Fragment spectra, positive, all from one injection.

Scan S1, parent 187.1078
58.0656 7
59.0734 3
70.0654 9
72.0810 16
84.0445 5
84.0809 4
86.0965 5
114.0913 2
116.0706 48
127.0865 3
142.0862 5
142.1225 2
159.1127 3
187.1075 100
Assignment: Ion C8H15N2O3+, likely [M+H]+ of C8H14N2O3; structure open. A better scan would help confirm this. Estimated probability 0.91. Eluted at 0.4 min.
Assigned peaks: 187.1075 = C8H15N2O3+ (precursor) | 159.1127 = C7H15N2O2+ loss of CO | 142.0862 = C7H12NO2+ loss of CH3NO | 127.0865 = C6H11N2O+ loss of C2H4O2 | 116.0706 = C5H10NO2+ loss of C3H5NO | 86.0965 = C5H12N+ | 84.0809 = C5H10N+ | 84.0445 = C4H6NO+ | 72.0810 = C4H10N+ | 70.0654 = C4H8N+ | 58.0656 = C3H8N+
Possible structures for C8H14N2O3 [M+H]+ (probability): Alanyl-proline, CC(N)C(=O)N1CCCC1C(=O)O: 0.42 | 1-[2-(methylamino)acetyl]pyrrolidine-2-carboxylic acid, CNCC(=O)N1CCCC1C(=O)O: 0.03 | none of these: 0.55

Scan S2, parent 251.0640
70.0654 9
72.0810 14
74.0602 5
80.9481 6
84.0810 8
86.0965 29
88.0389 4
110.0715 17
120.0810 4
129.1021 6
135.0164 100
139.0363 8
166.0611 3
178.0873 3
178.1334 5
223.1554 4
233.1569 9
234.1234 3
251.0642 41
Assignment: Tentatively deoxyuridine, O=c1ccn(C2CC(O)C(CO)O2)c(=O)[nH]1 or a related isomer (C9H12N2O5, [M+Na]+). Estimated probability 0.55. Eluted at 0.4 min.
Assigned peaks: 251.0642 = C9H12N2NaO5+ (precursor) | 139.0363 = C5H8NaO3+ | 135.0164 = C4H4N2NaO2+ | 84.0810 = C5H10N+ | 74.0602 = C3H8NO+ | 72.0810 = C4H10N+ | 70.0654 = C4H8N+
Possible structures for C9H12N2O5 [M+Na]+ (probability): deoxyuridine, O=c1ccn(C2CC(O)C(CO)O2)c(=O)[nH]1: 0.33 | none of these: 0.67

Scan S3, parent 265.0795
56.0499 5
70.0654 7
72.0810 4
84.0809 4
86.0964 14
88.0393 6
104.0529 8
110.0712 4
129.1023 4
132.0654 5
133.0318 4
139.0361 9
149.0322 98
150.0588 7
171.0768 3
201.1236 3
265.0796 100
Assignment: [M+Na]+ of C10H14N2O5; probably Thymidine, Cc1cn(C2CC(O)C(CO)O2)c(=O)[nH]c1=O or a near isomer. Estimated probability 0.72. Eluted at 0.5 min.
Assigned peaks: 265.0796 = C10H14N2NaO5+ (precursor) | 149.0322 = C5H6N2NaO2+ | 139.0361 = C5H8NaO3+ | 132.0654 = C5H10NO3+ | 129.1023 = C6H13N2O+ | 88.0393 = C3H6NO2+ | 86.0964 = C5H12N+ | 84.0809 = C5H10N+ | 70.0654 = C4H8N+ | 56.0499 = C3H6N+
Possible structures for C10H14N2O5 [M+Na]+ (probability): Thymidine, Cc1cn(C2CC(O)C(CO)O2)c(=O)[nH]c1=O: 0.47 | Cc1cn(C2OCC(O)C2CO)c(=O)nc1O: 0.04 | none of these: 0.49

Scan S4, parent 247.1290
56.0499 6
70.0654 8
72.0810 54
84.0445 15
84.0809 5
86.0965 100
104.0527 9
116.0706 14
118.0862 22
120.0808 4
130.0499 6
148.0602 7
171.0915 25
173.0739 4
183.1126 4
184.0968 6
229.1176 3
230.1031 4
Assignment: Tentatively H-glu-val-oh, CC(C)C(NC(=O)C(N)CCC(=O)O)C(=O)O or a related isomer (C10H18N2O5, [M+H]+). Class: Carboxylic acids and derivatives. Estimated probability 0.52. Eluted at 0.5 min.
Assigned peaks: 184.0968 = C9H14NO3+ loss of CH5NO2 | 183.1126 = C9H15N2O2+ loss of CH2O2 + H2O | 148.0602 = C5H10NO4+ loss of C5H9NO | 130.0499 = C5H8NO3+ | 120.0808 = C8H10N+ | 118.0862 = C5H12NO2+ | 116.0706 = C5H10NO2+ | 86.0965 = C5H12N+ | 84.0809 = C5H10N+ | 84.0445 = C4H6NO+ | 72.0810 = C4H10N+ | 70.0654 = C4H8N+ | 56.0499 = C3H6N+
Possible structures for C10H18N2O5 [M+H]+ (probability): H-glu-val-oh, CC(C)C(NC(=O)C(N)CCC(=O)O)C(=O)O: 0.42 | gamma-glutamylvaline, CC(C)C(NC(=O)CCC(N)C(=O)O)C(=O)O: 0.11 | none of these: 0.47

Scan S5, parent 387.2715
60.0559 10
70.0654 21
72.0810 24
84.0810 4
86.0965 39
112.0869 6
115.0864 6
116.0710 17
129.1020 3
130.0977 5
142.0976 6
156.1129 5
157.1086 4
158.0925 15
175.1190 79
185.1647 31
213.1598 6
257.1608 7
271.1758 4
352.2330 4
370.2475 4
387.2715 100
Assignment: Tentatively VIR, CCC(C)C(NC(=O)C(N)C(C)C)C(=O)NC(CCCN=C(N)N)C(=O)O or a related isomer (C17H34N6O4, [M+H]+). Estimated probability 0.52. Eluted at 0.5 min.
Assigned peaks: 387.2715 = C17H35N6O4+ (precursor) | 352.2330 = C17H30N5O3+ loss of H2O + NH3 | 271.1758 = C12H23N4O3+ | 257.1608 = C11H21N4O3+ | 213.1598 = C11H21N2O2+ | 185.1647 = C10H21N2O+ | 175.1190 = C6H15N4O2+ | 158.0925 = C6H12N3O2+ | 157.1086 = C6H13N4O+ | 156.1129 = C7H14N3O+ | 142.0976 = C6H12N3O+ | 130.0977 = C5H12N3O+ | 116.0710 = C5H10NO2+ | 115.0864 = C5H11N2O+ | 112.0869 = C5H10N3+ | 86.0965 = C5H12N+ | 84.0810 = C5H10N+ | 72.0810 = C4H10N+ | 70.0654 = C4H8N+
Possible structures for C17H34N6O4 [M+H]+ (probability): VIR, CCC(C)C(NC(=O)C(N)C(C)C)C(=O)NC(CCCN=C(N)N)C(=O)O: 0.18 | valylleucylarginine, CC(C)CC(NC(=O)C(N)C(C)C)C(=O)NC(CCCN=C(N)N)C(=O)O: 0.10 | none of these: 0.72

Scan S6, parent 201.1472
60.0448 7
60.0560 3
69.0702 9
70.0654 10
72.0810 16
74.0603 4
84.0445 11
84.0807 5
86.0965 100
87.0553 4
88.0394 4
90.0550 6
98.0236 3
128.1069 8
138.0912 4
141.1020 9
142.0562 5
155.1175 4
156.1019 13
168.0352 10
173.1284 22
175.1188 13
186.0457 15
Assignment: Small ions: 173.1284 C8H17N2O2+, 156.1019 C8H14NO2+, 141.1020 C7H13N2O+, 128.1069 C7H14NO+, 69.0702 C5H9+. Eluted at 0.5 min.

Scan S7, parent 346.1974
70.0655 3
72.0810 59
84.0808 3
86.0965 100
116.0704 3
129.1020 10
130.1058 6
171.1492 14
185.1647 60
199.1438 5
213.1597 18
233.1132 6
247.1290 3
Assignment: Tentatively Val-Val-Glu, CC(C)C(N)C(=O)NC(C(=O)NC(CCC(=O)O)C(=O)O)C(C)C or a related isomer (C15H27N3O6, [M+H]+). Estimated probability 0.51. Eluted at 0.5 min.
Assigned peaks: 233.1132 = C9H17N2O5+ | 213.1597 = C11H21N2O2+ | 199.1438 = C10H19N2O2+ | 185.1647 = C10H21N2O+ | 171.1492 = C9H19N2O+ | 129.1020 = C6H13N2O+ | 86.0965 = C5H12N+ | 72.0810 = C4H10N+
Possible structures for C15H27N3O6 [M+H]+ (probability): Val-Val-Glu, CC(C)C(N)C(=O)NC(C(=O)NC(CCC(=O)O)C(=O)O)C(C)C: 0.42 | Val-Glu-Val, CC(C)C(N)C(=O)NC(CCC(=O)O)C(=O)NC(C(=O)O)C(C)C: 0.03 | none of these: 0.55

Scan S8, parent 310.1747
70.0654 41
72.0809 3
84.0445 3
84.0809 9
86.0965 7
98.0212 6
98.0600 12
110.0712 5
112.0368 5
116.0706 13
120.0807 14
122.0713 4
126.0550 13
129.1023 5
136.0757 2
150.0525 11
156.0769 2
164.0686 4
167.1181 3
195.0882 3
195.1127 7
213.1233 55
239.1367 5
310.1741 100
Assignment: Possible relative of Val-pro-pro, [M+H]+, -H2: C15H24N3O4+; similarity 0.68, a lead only. Small ions: 167.1181 C9H15N2O+, 129.1023 C6H13N2O+, 126.0550 C6H8NO2+, 122.0713 C6H8N3+, 120.0807 C8H10N+, 116.0706 C5H10NO2+, 110.0712 C5H8N3+, 98.0600 C5H8NO+, 86.0965 C5H12N+, 84.0809 C5H10N+, 84.0445 C4H6NO+, 72.0809 C4H10N+, 70.0654 C4H8N+. Eluted at 0.6 min.

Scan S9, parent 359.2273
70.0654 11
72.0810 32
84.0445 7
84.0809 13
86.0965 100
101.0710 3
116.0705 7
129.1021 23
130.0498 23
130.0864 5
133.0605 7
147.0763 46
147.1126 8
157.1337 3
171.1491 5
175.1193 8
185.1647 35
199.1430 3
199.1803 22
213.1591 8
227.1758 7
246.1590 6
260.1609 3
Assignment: Tentatively Leu-Val-Gln, CC(C)CC(N)C(=O)NC(C(=O)NC(CCC(N)=O)C(=O)O)C(C)C or a related isomer (C16H30N4O5, [M+H]+). Class: Polypeptides. Estimated probability 0.51. Eluted at 0.6 min.
Assigned peaks: 246.1590 = C14H20N3O+ | 227.1758 = C12H23N2O2+ | 213.1591 = C11H21N2O2+ | 199.1803 = C11H23N2O+ | 185.1647 = C10H21N2O+ | 175.1193 = C6H15N4O2+ | 171.1491 = C9H19N2O+ | 147.1126 = C6H15N2O2+ | 147.0763 = C5H11N2O3+ | 133.0605 = C4H9N2O3+ | 130.0864 = C6H12NO2+ | 130.0498 = C5H8NO3+ | 129.1021 = C6H13N2O+ | 116.0705 = C5H10NO2+ | 86.0965 = C5H12N+ | 84.0809 = C5H10N+ | 84.0445 = C4H6NO+ | 72.0810 = C4H10N+ | 70.0654 = C4H8N+

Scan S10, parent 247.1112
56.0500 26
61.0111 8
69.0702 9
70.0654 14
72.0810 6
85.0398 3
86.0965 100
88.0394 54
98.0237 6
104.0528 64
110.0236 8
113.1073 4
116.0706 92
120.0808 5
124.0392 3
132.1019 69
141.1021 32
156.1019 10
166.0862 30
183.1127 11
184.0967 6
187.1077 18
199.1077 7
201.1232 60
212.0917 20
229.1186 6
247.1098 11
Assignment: Tentatively Methionylproline, CSCCC(N)C(=O)N1CCCC1C(=O)O or a related isomer (C10H18N2O3S, [M+H]+). Class: Carboxylic acids and derivatives. Estimated probability 0.69. Eluted at 0.6 min.
Assigned peaks: 247.1098 = C10H19N2O3S+ (precursor) | 201.1232 = C9H17N2O3+ loss of CH2S | 199.1077 = C9H15N2O3+ loss of CH4S | 187.1077 = C8H15N2O3+ loss of C2H4S | 184.0967 = C9H14NO3+ loss of CH5NS | 183.1127 = C9H15N2O2+ loss of CH4OS | 166.0862 = C9H12NO2+ loss of CH7NOS | 156.1019 = C8H14NO2+ loss of C2H5NOS | 141.1021 = C7H13N2O+ | 132.1019 = C6H14NO2+ | 120.0808 = C8H10N+ | 116.0706 = C5H10NO2+ | 113.1073 = C6H13N2+ | 110.0236 = C5H4NO2+ | 104.0528 = C4H10NS+ | 98.0237 = C4H4NO2+ | 88.0394 = C3H6NO2+ | 86.0965 = C5H12N+ | 72.0810 = C4H10N+ | 70.0654 = C4H8N+ | 69.0702 = C5H9+ | 61.0111 = C2H5S+ | 56.0500 = C3H6N+
Possible structures for C10H18N2O3S [M+H]+ (probability): Methionylproline, CSCCC(N)C(=O)N1CCCC1C(=O)O: 0.69 | none of these: 0.31

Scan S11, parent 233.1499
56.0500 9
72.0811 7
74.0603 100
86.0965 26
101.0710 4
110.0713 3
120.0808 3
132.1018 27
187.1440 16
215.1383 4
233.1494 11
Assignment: Ion C10H21N2O4+, likely [M+H]+ of C10H20N2O4; structure open. Class: Carboxylic acids and derivatives. Estimated probability 0.99. Eluted at 0.6 min.
Assigned peaks: 233.1494 = C10H21N2O4+ (precursor) | 215.1383 = C10H19N2O3+ loss of H2O | 187.1440 = C9H19N2O2+ loss of CH2O2 | 132.1018 = C6H14NO2+ | 86.0965 = C5H12N+ | 74.0603 = C3H8NO+ | 72.0811 = C4H10N+ | 56.0500 = C3H6N+
Possible structures for C10H20N2O4 [M+H]+ (probability): Threonylleucine, CC(C)CC(NC(=O)C(N)C(C)O)C(=O)O: 0.30 | Thr-Ile, CCC(C)C(NC(=O)C(N)C(C)O)C(=O)O: 0.10 | none of these: 0.60

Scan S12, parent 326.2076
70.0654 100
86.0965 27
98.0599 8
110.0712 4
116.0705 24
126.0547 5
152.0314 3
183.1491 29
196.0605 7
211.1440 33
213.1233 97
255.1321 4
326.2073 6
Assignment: Tentatively Ile-Pro-Pro, CCC(C)C(N)C(=O)N1CCCC1C(=O)N1CCCC1C(=O)O or a related isomer (C16H27N3O4, [M+H]+). Estimated probability 0.57. Eluted at 0.6 min.
Assigned peaks: 326.2073 = C16H28N3O4+ (precursor) | 213.1233 = C10H17N2O3+ | 211.1440 = C11H19N2O2+ | 196.0605 = C9H10NO4+ | 183.1491 = C10H19N2O+ | 126.0547 = C6H8NO2+ | 116.0705 = C5H10NO2+ | 98.0599 = C5H8NO+ | 86.0965 = C5H12N+ | 70.0654 = C4H8N+
Possible structures for C16H27N3O4 [M+H]+ (probability): Ile-Pro-Pro, CCC(C)C(N)C(=O)N1CCCC1C(=O)N1CCCC1C(=O)O: 0.57 | Leu-Pro-Pro, CC(C)CC(N)C(=O)N1CCCC1C(=O)N1CCCC1C(=O)O: 0.13 | none of these: 0.30

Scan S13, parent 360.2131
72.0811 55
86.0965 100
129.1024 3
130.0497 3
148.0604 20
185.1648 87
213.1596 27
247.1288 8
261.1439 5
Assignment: Tentatively Ile-Val-Glu, CCC(C)C(N)C(=O)NC(C(=O)NC(CCC(=O)O)C(=O)O)C(C)C or a related isomer (C16H29N3O6, [M+H]+). Estimated probability 0.52. Eluted at 0.6 min.
Assigned peaks: 261.1439 = C11H21N2O5+ loss of C5H9NO | 247.1288 = C10H19N2O5+ | 213.1596 = C11H21N2O2+ | 185.1648 = C10H21N2O+ | 148.0604 = C5H10NO4+ | 86.0965 = C5H12N+ | 72.0811 = C4H10N+
Possible structures for C16H29N3O6 [M+H]+ (probability): Ile-Val-Glu, CCC(C)C(N)C(=O)NC(C(=O)NC(CCC(=O)O)C(=O)O)C(C)C: 0.29 | Leu-Val-Glu, CC(C)CC(N)C(=O)NC(C(=O)NC(CCC(=O)O)C(=O)O)C(C)C: 0.06 | Val-Ile-Glu, CCC(C)C(NC(=O)C(N)C(C)C)C(=O)NC(CCC(=O)O)C(=O)O: 0.04 | none of these: 0.61

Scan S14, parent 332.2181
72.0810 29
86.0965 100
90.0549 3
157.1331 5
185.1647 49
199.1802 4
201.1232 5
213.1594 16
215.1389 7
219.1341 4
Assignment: Tentatively Leu-Val-Thr, CC(C)CC(N)C(=O)NC(C(=O)NC(C(=O)O)C(C)O)C(C)C or a related isomer (C15H29N3O5, [M+H]+). Class: Polypeptides. Estimated probability 0.50. Eluted at 0.6 min.
Assigned peaks: 219.1341 = C9H19N2O4+ | 215.1389 = C10H19N2O3+ | 213.1594 = C11H21N2O2+ | 201.1232 = C9H17N2O3+ | 199.1802 = C11H23N2O+ | 185.1647 = C10H21N2O+ | 157.1331 = C8H17N2O+ | 86.0965 = C5H12N+ | 72.0810 = C4H10N+
Possible structures for C15H29N3O5 [M+H]+ (probability): Leu-Val-Thr, CC(C)CC(N)C(=O)NC(C(=O)NC(C(=O)O)C(C)O)C(C)C: 0.09 | Val-Leu-Thr, CC(C)CC(NC(=O)C(N)C(C)C)C(=O)NC(C(=O)O)C(C)O: 0.05 | Ile-Val-Thr, CCC(C)C(N)C(=O)NC(C(=O)NC(C(=O)O)C(C)O)C(C)C: 0.04 | none of these: 0.82

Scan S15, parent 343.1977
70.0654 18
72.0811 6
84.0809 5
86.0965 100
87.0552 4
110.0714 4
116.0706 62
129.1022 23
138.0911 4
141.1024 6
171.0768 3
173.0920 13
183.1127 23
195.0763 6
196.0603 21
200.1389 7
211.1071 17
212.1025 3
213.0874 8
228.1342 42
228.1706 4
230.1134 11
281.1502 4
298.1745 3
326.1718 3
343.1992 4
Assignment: Tentatively Leu-Asn-Pro, CC(C)CC(N)C(=O)NC(CC(N)=O)C(=O)N1CCCC1C(=O)O or a related isomer (C15H26N4O5, [M+H]+). Class: Polypeptides. Estimated probability 0.52. Eluted at 0.6 min.
Assigned peaks: 343.1992 = C15H27N4O5+ (precursor) | 230.1134 = C9H16N3O4+ | 228.1706 = C11H22N3O2+ | 228.1342 = C10H18N3O3+ | 213.0874 = C9H13N2O4+ | 211.1071 = C10H15N2O3+ | 200.1389 = C9H18N3O2+ | 196.0603 = C9H10NO4+ | 195.0763 = C9H11N2O3+ | 183.1127 = C9H15N2O2+ | 173.0920 = C7H13N2O3+ | 141.1024 = C7H13N2O+ | 129.1022 = C6H13N2O+ | 116.0706 = C5H10NO2+ | 110.0714 = C5H8N3+ | 86.0965 = C5H12N+ | 84.0809 = C5H10N+ | 72.0811 = C4H10N+ | 70.0654 = C4H8N+
Possible structures for C15H26N4O5 [M+H]+ (probability): Leu-Asn-Pro, CC(C)CC(N)C(=O)NC(CC(N)=O)C(=O)N1CCCC1C(=O)O: 0.52 | Ile-Asn-Pro, CCC(C)C(N)C(=O)NC(CC(N)=O)C(=O)N1CCCC1C(=O)O: 0.08 | none of these: 0.40

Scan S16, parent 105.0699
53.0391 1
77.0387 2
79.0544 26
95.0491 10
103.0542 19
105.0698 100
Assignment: Ion formula C8H9+; adduct and structure open. Eluted at 0.7 min.

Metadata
Source given for the study: environmental samples
Acquired on: Q Exactive
Sample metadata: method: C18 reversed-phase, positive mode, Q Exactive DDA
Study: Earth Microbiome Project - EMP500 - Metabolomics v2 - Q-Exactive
